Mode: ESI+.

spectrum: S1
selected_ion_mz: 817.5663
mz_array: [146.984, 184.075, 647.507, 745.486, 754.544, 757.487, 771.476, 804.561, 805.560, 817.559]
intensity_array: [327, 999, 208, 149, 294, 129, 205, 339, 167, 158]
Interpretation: Ion formula probably C43H82N2O10P+. RT 11.8 min.

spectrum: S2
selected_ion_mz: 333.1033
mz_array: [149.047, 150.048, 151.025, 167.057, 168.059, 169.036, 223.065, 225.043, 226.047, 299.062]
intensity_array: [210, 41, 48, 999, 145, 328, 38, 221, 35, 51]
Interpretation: Likely siloxane background ion. RT 3.2 min.

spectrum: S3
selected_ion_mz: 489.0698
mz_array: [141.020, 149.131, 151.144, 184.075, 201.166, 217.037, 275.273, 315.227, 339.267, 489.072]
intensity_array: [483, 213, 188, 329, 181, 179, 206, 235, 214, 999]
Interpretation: Not annotated. RT 5.5 min.

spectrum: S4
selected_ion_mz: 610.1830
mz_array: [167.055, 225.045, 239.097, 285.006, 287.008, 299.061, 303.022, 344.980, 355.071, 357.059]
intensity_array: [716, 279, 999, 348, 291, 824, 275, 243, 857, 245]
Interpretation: Likely siloxane background ion. RT 13.1 min.

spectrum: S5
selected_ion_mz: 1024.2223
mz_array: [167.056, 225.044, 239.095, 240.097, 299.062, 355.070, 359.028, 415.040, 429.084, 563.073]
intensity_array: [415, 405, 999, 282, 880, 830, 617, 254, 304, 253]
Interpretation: Likely siloxane background ion. RT 9.3 min.

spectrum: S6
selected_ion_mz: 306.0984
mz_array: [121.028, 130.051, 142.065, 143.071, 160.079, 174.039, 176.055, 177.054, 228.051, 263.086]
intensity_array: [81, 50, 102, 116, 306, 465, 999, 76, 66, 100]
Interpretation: Small ions: 143.071 C7H11O3+, 142.065 C10H8N+. RT 2.6 min.

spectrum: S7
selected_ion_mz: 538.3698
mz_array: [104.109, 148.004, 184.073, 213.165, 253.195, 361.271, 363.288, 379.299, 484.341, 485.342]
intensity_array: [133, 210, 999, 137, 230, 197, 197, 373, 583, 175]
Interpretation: Losses from the precursor: 3 H2O to 484.341. RT 5.1 min.

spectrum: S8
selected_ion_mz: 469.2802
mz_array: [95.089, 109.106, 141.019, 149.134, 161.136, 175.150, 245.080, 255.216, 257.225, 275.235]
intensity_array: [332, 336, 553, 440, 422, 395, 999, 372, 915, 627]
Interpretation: Not annotated. RT 5.0 min.

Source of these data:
Source given for the study: animalia
Instrument: maXis
Preparation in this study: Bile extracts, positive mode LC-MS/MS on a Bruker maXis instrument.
Method: positive mode LC-MS/MS, maXis
Material: bile
Data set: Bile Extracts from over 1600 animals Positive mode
